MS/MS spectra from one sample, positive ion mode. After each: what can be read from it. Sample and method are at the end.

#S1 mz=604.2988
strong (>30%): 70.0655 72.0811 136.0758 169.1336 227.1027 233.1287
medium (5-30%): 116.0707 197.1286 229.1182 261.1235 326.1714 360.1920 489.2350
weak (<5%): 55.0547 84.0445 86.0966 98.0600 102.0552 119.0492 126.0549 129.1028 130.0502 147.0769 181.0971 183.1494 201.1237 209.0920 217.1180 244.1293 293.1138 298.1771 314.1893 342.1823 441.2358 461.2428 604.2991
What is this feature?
Likely beta-casochemotide-1, CC(C)C(NC(=O)C1CCCN1C(=O)C(N)Cc1ccc(O)cc1)C(=O)NC(CCC(=O)O)C(=O)N1CCCC1C(=O)O or a close isomer (C29H41N5O9, [M+H]+). Class: Polypeptides. Estimated probability 0.77. tR 209 s.
Annotated peaks: 604.2991 C29H42N5O9+ precursor | 489.2350 C24H33N4O7+ | 360.1920 C19H26N3O4+ | 326.1714 C15H24N3O5+ | 261.1235 C14H17N2O3+ | 233.1287 C13H17N2O2+ | 229.1182 C10H17N2O4+ | 227.1027 C10H15N2O4+ | 201.1237 C9H17N2O3+ | 197.1286 C10H17N2O2+ | 169.1336 C9H17N2O+ | 136.0758 C8H10NO+ | 116.0707 C5H10NO2+ | 72.0811 C4H10N+ | 70.0655 C4H8N+
Candidates for C29H41N5O9 [M+H]+, with the chance of each: beta-casochemotide-1, CC(C)C(NC(=O)C1CCCN1C(=O)C(N)Cc1ccc(O)cc1)C(=O)NC(CCC(=O)O)C(=O)N1CCCC1C(=O)O 77% | none of these 23%

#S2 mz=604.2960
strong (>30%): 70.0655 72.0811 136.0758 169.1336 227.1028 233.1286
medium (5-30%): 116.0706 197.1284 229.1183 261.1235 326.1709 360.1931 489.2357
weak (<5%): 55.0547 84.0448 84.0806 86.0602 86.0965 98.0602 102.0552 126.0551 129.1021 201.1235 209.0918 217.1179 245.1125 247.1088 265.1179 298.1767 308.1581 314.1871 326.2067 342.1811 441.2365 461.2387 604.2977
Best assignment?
Likely beta-casochemotide-1, CC(C)C(NC(=O)C1CCCN1C(=O)C(N)Cc1ccc(O)cc1)C(=O)NC(CCC(=O)O)C(=O)N1CCCC1C(=O)O or a close isomer (C29H41N5O9, [M+H]+). Class: Polypeptides. Estimated probability 0.77. tR 208 s.
Annotated peaks: 604.2977 C29H42N5O9+ precursor | 489.2357 C24H33N4O7+ | 360.1931 C19H26N3O4+ | 326.1709 C15H24N3O5+ | 261.1235 C14H17N2O3+ | 233.1286 C13H17N2O2+ | 229.1183 C10H17N2O4+ | 227.1028 C10H15N2O4+ | 201.1235 C9H17N2O3+ | 197.1284 C10H17N2O2+ | 169.1336 C9H17N2O+ | 136.0758 C8H10NO+ | 116.0706 C5H10NO2+ | 72.0811 C4H10N+ | 70.0655 C4H8N+
Candidates for C29H41N5O9 [M+H]+, with the chance of each: beta-casochemotide-1, CC(C)C(NC(=O)C1CCCN1C(=O)C(N)Cc1ccc(O)cc1)C(=O)NC(CCC(=O)O)C(=O)N1CCCC1C(=O)O 77% | none of these 23%

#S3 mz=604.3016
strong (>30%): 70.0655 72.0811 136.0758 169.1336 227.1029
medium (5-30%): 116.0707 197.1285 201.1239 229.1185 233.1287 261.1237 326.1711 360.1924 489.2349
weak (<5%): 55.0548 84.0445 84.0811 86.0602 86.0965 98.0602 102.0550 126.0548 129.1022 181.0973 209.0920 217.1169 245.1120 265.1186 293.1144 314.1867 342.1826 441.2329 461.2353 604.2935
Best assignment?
Likely beta-casochemotide-1, CC(C)C(NC(=O)C1CCCN1C(=O)C(N)Cc1ccc(O)cc1)C(=O)NC(CCC(=O)O)C(=O)N1CCCC1C(=O)O or a close isomer (C29H41N5O9, [M+H]+). Class: Polypeptides. Estimated probability 0.77. tR 212 s.
Annotated peaks: 604.2935 C29H42N5O9+ precursor | 489.2349 C24H33N4O7+ | 360.1924 C19H26N3O4+ | 326.1711 C15H24N3O5+ | 261.1237 C14H17N2O3+ | 233.1287 C13H17N2O2+ | 229.1185 C10H17N2O4+ | 227.1029 C10H15N2O4+ | 201.1239 C9H17N2O3+ | 197.1285 C10H17N2O2+ | 169.1336 C9H17N2O+ | 136.0758 C8H10NO+ | 116.0707 C5H10NO2+ | 86.0965 C5H12N+ | 72.0811 C4H10N+ | 70.0655 C4H8N+
Candidates for C29H41N5O9 [M+H]+, with the chance of each: beta-casochemotide-1, CC(C)C(NC(=O)C1CCCN1C(=O)C(N)Cc1ccc(O)cc1)C(=O)NC(CCC(=O)O)C(=O)N1CCCC1C(=O)O 77% | none of these 23%

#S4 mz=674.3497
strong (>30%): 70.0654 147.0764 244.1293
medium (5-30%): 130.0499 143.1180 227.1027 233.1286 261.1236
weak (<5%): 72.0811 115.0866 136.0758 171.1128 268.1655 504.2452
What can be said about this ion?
[M+H]+ of C32H47N7O9; a weak lead is CC(N)C(=O)NC(C(=O)N1CCCC1C(=O)NC(Cc1ccc(O)cc1)C(=O)N1CCCC1C(=O)NC(CCC(N)=O)C(=O)O)C(C)C or something close to it. Class: Carboxylic acids and derivatives. Estimated probability 0.56. tR 208 s.
Annotated peaks: 261.1236 C14H17N2O3+ | 233.1286 C13H17N2O2+ | 227.1027 C10H15N2O4+ | 147.0764 C5H11N2O3+ | 143.1180 C7H15N2O+ | 130.0499 C5H8NO3+ | 70.0654 C4H8N+
Candidates for C32H47N7O9 [M+H]+, with the chance of each: CC(N)C(=O)NC(C(=O)N1CCCC1C(=O)NC(Cc1ccc(O)cc1)C(=O)N1CCCC1C(=O)NC(CCC(N)=O)C(=O)O)C(C)C 56% | none of these 44%

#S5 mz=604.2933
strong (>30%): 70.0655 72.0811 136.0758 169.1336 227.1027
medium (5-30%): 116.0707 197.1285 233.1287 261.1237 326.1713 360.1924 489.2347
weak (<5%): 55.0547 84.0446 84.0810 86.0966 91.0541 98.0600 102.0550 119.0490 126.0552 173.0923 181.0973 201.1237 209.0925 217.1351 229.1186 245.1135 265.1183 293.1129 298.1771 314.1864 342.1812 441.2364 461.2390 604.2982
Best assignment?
[M+H]+ of C29H41N5O9; a weak lead is beta-casochemotide-1, CC(C)C(NC(=O)C1CCCN1C(=O)C(N)Cc1ccc(O)cc1)C(=O)NC(CCC(=O)O)C(=O)N1CCCC1C(=O)O or something close to it. Class: Polypeptides. This scan alone may not settle the call. Estimated probability 0.69. tR 213 s.
Annotated peaks: 604.2982 C29H42N5O9+ precursor | 489.2347 C24H33N4O7+ | 360.1924 C19H26N3O4+ | 326.1713 C15H24N3O5+ | 261.1237 C14H17N2O3+ | 233.1287 C13H17N2O2+ | 229.1186 C10H17N2O4+ | 227.1027 C10H15N2O4+ | 201.1237 C9H17N2O3+ | 197.1285 C10H17N2O2+ | 169.1336 C9H17N2O+ | 136.0758 C8H10NO+ | 116.0707 C5H10NO2+ | 72.0811 C4H10N+ | 70.0655 C4H8N+
Candidates for C29H41N5O9 [M+H]+, with the chance of each: beta-casochemotide-1, CC(C)C(NC(=O)C1CCCN1C(=O)C(N)Cc1ccc(O)cc1)C(=O)NC(CCC(=O)O)C(=O)N1CCCC1C(=O)O 69% | none of these 31%

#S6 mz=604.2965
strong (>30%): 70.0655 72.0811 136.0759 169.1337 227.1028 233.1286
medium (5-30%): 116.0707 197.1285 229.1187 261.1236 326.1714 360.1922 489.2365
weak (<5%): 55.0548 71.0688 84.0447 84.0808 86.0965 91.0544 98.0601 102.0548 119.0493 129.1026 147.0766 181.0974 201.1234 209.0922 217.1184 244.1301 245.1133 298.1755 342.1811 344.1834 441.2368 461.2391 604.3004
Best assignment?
Likely beta-casochemotide-1, CC(C)C(NC(=O)C1CCCN1C(=O)C(N)Cc1ccc(O)cc1)C(=O)NC(CCC(=O)O)C(=O)N1CCCC1C(=O)O or a close isomer (C29H41N5O9, [M+H]+). Class: Polypeptides. Estimated probability 0.77. tR 210 s.
Annotated peaks: 604.3004 C29H42N5O9+ precursor | 489.2365 C24H33N4O7+ | 360.1922 C19H26N3O4+ | 326.1714 C15H24N3O5+ | 261.1236 C14H17N2O3+ | 233.1286 C13H17N2O2+ | 229.1187 C10H17N2O4+ | 227.1028 C10H15N2O4+ | 201.1234 C9H17N2O3+ | 197.1285 C10H17N2O2+ | 169.1337 C9H17N2O+ | 136.0759 C8H10NO+ | 116.0707 C5H10NO2+ | 72.0811 C4H10N+ | 70.0655 C4H8N+
Candidates for C29H41N5O9 [M+H]+, with the chance of each: beta-casochemotide-1, CC(C)C(NC(=O)C1CCCN1C(=O)C(N)Cc1ccc(O)cc1)C(=O)NC(CCC(=O)O)C(=O)N1CCCC1C(=O)O 77% | none of these 23%

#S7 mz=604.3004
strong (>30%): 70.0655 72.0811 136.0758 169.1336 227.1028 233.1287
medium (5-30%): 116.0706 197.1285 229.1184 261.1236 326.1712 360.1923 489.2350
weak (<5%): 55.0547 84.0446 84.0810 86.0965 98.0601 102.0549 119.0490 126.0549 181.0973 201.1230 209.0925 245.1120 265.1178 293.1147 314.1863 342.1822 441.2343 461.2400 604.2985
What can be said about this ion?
Likely beta-casochemotide-1, CC(C)C(NC(=O)C1CCCN1C(=O)C(N)Cc1ccc(O)cc1)C(=O)NC(CCC(=O)O)C(=O)N1CCCC1C(=O)O or a close isomer (C29H41N5O9, [M+H]+). Class: Polypeptides. Estimated probability 0.77. tR 218 s.
Annotated peaks: 604.2985 C29H42N5O9+ precursor | 489.2350 C24H33N4O7+ | 360.1923 C19H26N3O4+ | 342.1822 C19H24N3O3+ | 326.1712 C15H24N3O5+ | 261.1236 C14H17N2O3+ | 233.1287 C13H17N2O2+ | 229.1184 C10H17N2O4+ | 227.1028 C10H15N2O4+ | 201.1230 C9H17N2O3+ | 197.1285 C10H17N2O2+ | 169.1336 C9H17N2O+ | 136.0758 C8H10NO+ | 116.0706 C5H10NO2+ | 72.0811 C4H10N+ | 70.0655 C4H8N+
Candidates for C29H41N5O9 [M+H]+, with the chance of each: beta-casochemotide-1, CC(C)C(NC(=O)C1CCCN1C(=O)C(N)Cc1ccc(O)cc1)C(=O)NC(CCC(=O)O)C(=O)N1CCCC1C(=O)O 77% | none of these 23%

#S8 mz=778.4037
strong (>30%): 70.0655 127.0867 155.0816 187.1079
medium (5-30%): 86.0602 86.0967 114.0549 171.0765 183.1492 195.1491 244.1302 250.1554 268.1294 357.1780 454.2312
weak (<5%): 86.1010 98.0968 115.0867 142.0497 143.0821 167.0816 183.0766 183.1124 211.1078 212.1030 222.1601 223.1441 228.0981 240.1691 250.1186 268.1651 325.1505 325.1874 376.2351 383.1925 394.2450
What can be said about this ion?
C35H56N9O11+; most likely C35H55N9O11 as [M+H]+. No structure assigned. Class: Polypeptides. Estimated probability 0.89. tR 213 s.
Annotated peaks: 250.1554 C13H20N3O2+ | 212.1030 C9H14N3O3+ | 195.1491 C11H19N2O+ | 187.1079 C8H15N2O3+ | 183.1492 C10H19N2O+ | 171.0765 C7H11N2O3+ | 155.0816 C7H11N2O2+ | 142.0497 C6H8NO3+ | 127.0867 C6H11N2O+ | 114.0549 C5H8NO2+ | 86.0967 C5H12N+ | 86.0602 C4H8NO+ | 70.0655 C4H8N+
Candidates for C35H55N9O11 [M+H]+, with the chance of each: CC(C)CC(NC(=O)C1CCCN1C(=O)CN)C(=O)NCC(=O)N1CCCC1C(=O)N1CC(O)CC1C(=O)NCC(=O)N1CCCC1C(=O)NC(C)C(=O)O (in silico) 11% | none of these 89%

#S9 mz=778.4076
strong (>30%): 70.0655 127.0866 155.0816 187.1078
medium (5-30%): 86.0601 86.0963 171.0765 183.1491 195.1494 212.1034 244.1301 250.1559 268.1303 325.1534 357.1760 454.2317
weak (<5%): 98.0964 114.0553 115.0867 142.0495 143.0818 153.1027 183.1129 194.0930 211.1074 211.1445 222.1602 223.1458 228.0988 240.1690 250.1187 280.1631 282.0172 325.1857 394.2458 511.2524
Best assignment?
C35H56N9O11+; most likely C35H55N9O11 as [M+H]+. No structure assigned. Class: Polypeptides. Estimated probability 0.89. tR 218 s.
Annotated peaks: 250.1559 C13H20N3O2+ | 212.1034 C9H14N3O3+ | 195.1494 C11H19N2O+ | 187.1078 C8H15N2O3+ | 183.1491 C10H19N2O+ | 171.0765 C7H11N2O3+ | 155.0816 C7H11N2O2+ | 127.0866 C6H11N2O+ | 114.0553 C5H8NO2+ | 86.0963 C5H12N+ | 86.0601 C4H8NO+ | 70.0655 C4H8N+
Candidates for C35H55N9O11 [M+H]+, with the chance of each: CC(C)CC(NC(=O)C1CCCN1C(=O)CN)C(=O)NCC(=O)N1CCCC1C(=O)N1CC(O)CC1C(=O)NCC(=O)N1CCCC1C(=O)NC(C)C(=O)O (in silico) 11% | none of these 89%

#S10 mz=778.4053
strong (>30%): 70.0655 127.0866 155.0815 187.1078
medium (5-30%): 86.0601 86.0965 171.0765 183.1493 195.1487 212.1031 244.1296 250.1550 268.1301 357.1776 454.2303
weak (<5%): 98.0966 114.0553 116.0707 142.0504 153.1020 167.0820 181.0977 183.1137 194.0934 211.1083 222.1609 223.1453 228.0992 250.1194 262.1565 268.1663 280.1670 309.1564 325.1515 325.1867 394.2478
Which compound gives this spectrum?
C35H56N9O11+; most likely C35H55N9O11 as [M+H]+. No structure assigned. Class: Polypeptides. Estimated probability 0.89. tR 217 s.
Annotated peaks: 250.1550 C13H20N3O2+ | 223.1453 C12H19N2O2+ | 212.1031 C9H14N3O3+ | 211.1083 C10H15N2O3+ | 195.1487 C11H19N2O+ | 187.1078 C8H15N2O3+ | 183.1493 C10H19N2O+ | 171.0765 C7H11N2O3+ | 155.0815 C7H11N2O2+ | 142.0504 C6H8NO3+ | 127.0866 C6H11N2O+ | 86.0965 C5H12N+ | 86.0601 C4H8NO+ | 70.0655 C4H8N+
Candidates for C35H55N9O11 [M+H]+, with the chance of each: CC(C)CC(NC(=O)C1CCCN1C(=O)CN)C(=O)NCC(=O)N1CCCC1C(=O)N1CC(O)CC1C(=O)NCC(=O)N1CCCC1C(=O)NC(C)C(=O)O (in silico) 11% | none of these 89%

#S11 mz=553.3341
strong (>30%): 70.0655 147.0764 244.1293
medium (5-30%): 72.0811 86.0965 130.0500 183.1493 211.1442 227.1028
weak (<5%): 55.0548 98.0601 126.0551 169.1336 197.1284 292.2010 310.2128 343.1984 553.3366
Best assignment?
[M+H]+ of C26H44N6O7; a weak lead is CC(C)CC(N)C(=O)N1CCCC1C(=O)NC(C(=O)N1CCCC1C(=O)NC(CCC(N)=O)C(=O)O)C(C)C or something close to it. Estimated probability 0.55. tR 211 s.
Annotated peaks: 553.3366 C26H45N6O7+ precursor | 244.1293 C10H18N3O4+ | 211.1442 C11H19N2O2+ | 183.1493 C10H19N2O+ | 147.0764 C5H11N2O3+ | 130.0500 C5H8NO3+ | 86.0965 C5H12N+ | 72.0811 C4H10N+ | 70.0655 C4H8N+
Candidates for C26H44N6O7 [M+H]+, with the chance of each: CC(C)CC(N)C(=O)N1CCCC1C(=O)NC(C(=O)N1CCCC1C(=O)NC(CCC(N)=O)C(=O)O)C(C)C 55% | none of these 45%

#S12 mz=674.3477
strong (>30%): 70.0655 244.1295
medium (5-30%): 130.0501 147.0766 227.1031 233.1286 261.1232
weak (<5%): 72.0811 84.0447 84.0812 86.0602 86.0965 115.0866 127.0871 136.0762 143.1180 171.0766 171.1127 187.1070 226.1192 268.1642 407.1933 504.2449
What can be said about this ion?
[M+H]+ of C32H47N7O9; a weak lead is CC(N)C(=O)NC(C(=O)N1CCCC1C(=O)NC(Cc1ccc(O)cc1)C(=O)N1CCCC1C(=O)NC(CCC(N)=O)C(=O)O)C(C)C or something close to it. Class: Carboxylic acids and derivatives. Estimated probability 0.56. tR 214 s.
Annotated peaks: 261.1232 C14H17N2O3+ | 233.1286 C13H17N2O2+ | 147.0766 C5H11N2O3+ | 143.1180 C7H15N2O+ | 130.0501 C5H8NO3+ | 70.0655 C4H8N+
Candidates for C32H47N7O9 [M+H]+, with the chance of each: CC(N)C(=O)NC(C(=O)N1CCCC1C(=O)NC(Cc1ccc(O)cc1)C(=O)N1CCCC1C(=O)NC(CCC(N)=O)C(=O)O)C(C)C 56% | none of these 44%

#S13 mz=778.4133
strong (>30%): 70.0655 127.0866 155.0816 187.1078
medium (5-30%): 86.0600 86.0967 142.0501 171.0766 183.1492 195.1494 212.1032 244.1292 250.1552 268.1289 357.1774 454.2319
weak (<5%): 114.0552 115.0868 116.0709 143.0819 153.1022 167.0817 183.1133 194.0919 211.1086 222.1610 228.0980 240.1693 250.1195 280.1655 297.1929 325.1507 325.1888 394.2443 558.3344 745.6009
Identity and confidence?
C35H56N9O11+; most likely C35H55N9O11 as [M+H]+. No structure assigned. Class: Polypeptides. Estimated probability 0.89. tR 218 s.
Annotated peaks: 268.1289 C12H18N3O4+ | 250.1552 C13H20N3O2+ | 212.1032 C9H14N3O3+ | 195.1494 C11H19N2O+ | 187.1078 C8H15N2O3+ | 183.1492 C10H19N2O+ | 171.0766 C7H11N2O3+ | 155.0816 C7H11N2O2+ | 142.0501 C6H8NO3+ | 127.0866 C6H11N2O+ | 86.0967 C5H12N+ | 86.0600 C4H8NO+ | 70.0655 C4H8N+
Candidates for C35H55N9O11 [M+H]+, with the chance of each: CC(C)CC(NC(=O)C1CCCN1C(=O)CN)C(=O)NCC(=O)N1CCCC1C(=O)N1CC(O)CC1C(=O)NCC(=O)N1CCCC1C(=O)NC(C)C(=O)O (in silico) 11% | none of these 89%

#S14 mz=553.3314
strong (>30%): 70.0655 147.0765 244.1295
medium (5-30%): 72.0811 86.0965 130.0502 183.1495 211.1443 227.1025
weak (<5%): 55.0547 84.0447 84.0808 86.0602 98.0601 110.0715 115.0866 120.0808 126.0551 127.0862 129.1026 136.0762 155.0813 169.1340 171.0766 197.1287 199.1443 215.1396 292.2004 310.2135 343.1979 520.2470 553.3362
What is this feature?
[M+H]+ of C26H44N6O7; a weak lead is CC(C)CC(N)C(=O)N1CCCC1C(=O)NC(C(=O)N1CCCC1C(=O)NC(CCC(N)=O)C(=O)O)C(C)C or something close to it. Estimated probability 0.55. tR 215 s.
Annotated peaks: 553.3362 C26H45N6O7+ precursor | 244.1295 C10H18N3O4+ | 227.1025 C10H15N2O4+ | 211.1443 C11H19N2O2+ | 183.1495 C10H19N2O+ | 169.1340 C9H17N2O+ | 147.0765 C5H11N2O3+ | 130.0502 C5H8NO3+ | 86.0965 C5H12N+ | 72.0811 C4H10N+ | 70.0655 C4H8N+
Candidates for C26H44N6O7 [M+H]+, with the chance of each: CC(C)CC(N)C(=O)N1CCCC1C(=O)NC(C(=O)N1CCCC1C(=O)NC(CCC(N)=O)C(=O)O)C(C)C 55% | none of these 45%

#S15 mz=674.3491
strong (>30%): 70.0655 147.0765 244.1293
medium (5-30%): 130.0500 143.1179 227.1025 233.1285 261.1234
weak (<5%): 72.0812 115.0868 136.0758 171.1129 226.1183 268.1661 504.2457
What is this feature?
[M+H]+ of C32H47N7O9; a weak lead is CC(N)C(=O)NC(C(=O)N1CCCC1C(=O)NC(Cc1ccc(O)cc1)C(=O)N1CCCC1C(=O)NC(CCC(N)=O)C(=O)O)C(C)C or something close to it. Class: Carboxylic acids and derivatives. Estimated probability 0.56. tR 205 s.
Annotated peaks: 261.1234 C14H17N2O3+ | 233.1285 C13H17N2O2+ | 227.1025 C10H15N2O4+ | 147.0765 C5H11N2O3+ | 143.1179 C7H15N2O+ | 130.0500 C5H8NO3+ | 70.0655 C4H8N+
Candidates for C32H47N7O9 [M+H]+, with the chance of each: CC(N)C(=O)NC(C(=O)N1CCCC1C(=O)NC(Cc1ccc(O)cc1)C(=O)N1CCCC1C(=O)NC(CCC(N)=O)C(=O)O)C(C)C 56% | none of these 44%

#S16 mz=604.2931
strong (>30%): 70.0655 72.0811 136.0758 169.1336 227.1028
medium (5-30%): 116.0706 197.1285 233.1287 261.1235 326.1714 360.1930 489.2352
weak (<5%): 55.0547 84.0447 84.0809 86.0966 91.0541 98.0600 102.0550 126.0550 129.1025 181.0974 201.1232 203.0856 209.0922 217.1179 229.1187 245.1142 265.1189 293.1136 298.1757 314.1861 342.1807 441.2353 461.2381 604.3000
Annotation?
[M+H]+ of C29H41N5O9; a weak lead is beta-casochemotide-1, CC(C)C(NC(=O)C1CCCN1C(=O)C(N)Cc1ccc(O)cc1)C(=O)NC(CCC(=O)O)C(=O)N1CCCC1C(=O)O or something close to it. Class: Polypeptides. This scan alone may not settle the call. Estimated probability 0.66. tR 205 s.
Annotated peaks: 604.3000 C29H42N5O9+ precursor | 489.2352 C24H33N4O7+ | 360.1930 C19H26N3O4+ | 342.1807 C19H24N3O3+ | 326.1714 C15H24N3O5+ | 261.1235 C14H17N2O3+ | 233.1287 C13H17N2O2+ | 229.1187 C10H17N2O4+ | 227.1028 C10H15N2O4+ | 201.1232 C9H17N2O3+ | 197.1285 C10H17N2O2+ | 169.1336 C9H17N2O+ | 136.0758 C8H10NO+ | 116.0706 C5H10NO2+ | 72.0811 C4H10N+ | 70.0655 C4H8N+
Candidates for C29H41N5O9 [M+H]+, with the chance of each: beta-casochemotide-1, CC(C)C(NC(=O)C1CCCN1C(=O)C(N)Cc1ccc(O)cc1)C(=O)NC(CCC(=O)O)C(=O)N1CCCC1C(=O)O 66% | none of these 34%

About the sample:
Acquired on: Q Exactive
Preparation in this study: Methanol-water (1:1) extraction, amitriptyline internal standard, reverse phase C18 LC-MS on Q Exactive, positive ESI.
Extract: methanol-water (1:1)
Medium: diluted BHI
Method: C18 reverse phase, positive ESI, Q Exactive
Run type: medium control
Setting: anaerobic
Time: 6 h
Treatment: IQ
Study: Bacteroides thetaiotaomicron
Repository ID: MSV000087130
